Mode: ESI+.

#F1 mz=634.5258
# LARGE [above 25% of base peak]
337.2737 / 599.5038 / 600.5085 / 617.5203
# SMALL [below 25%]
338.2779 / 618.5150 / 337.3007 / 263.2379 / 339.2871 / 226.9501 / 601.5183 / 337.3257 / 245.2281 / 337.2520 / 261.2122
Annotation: Tentative formulas, best first: C42H68NO3+ (score 0.42, explains 78%). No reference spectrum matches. tR 3.1 min.

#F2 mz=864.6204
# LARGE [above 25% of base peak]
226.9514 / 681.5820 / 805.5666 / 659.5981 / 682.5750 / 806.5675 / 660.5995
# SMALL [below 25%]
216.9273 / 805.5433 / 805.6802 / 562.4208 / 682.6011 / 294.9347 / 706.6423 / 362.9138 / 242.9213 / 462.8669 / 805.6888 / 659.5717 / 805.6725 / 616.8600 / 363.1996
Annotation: Neutral losses: C3H9N to 805.5433. No formula scored well. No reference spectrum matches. tR 4.7 min.

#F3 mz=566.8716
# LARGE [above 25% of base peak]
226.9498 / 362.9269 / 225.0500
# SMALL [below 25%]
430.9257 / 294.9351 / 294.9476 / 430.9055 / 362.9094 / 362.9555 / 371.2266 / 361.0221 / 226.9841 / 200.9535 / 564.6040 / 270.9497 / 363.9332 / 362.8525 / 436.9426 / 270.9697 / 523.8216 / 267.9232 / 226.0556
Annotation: Likely inorganic or metal-containing ion. A better scan would help confirm this. Estimated probability 0.78. tR 10.7 min.
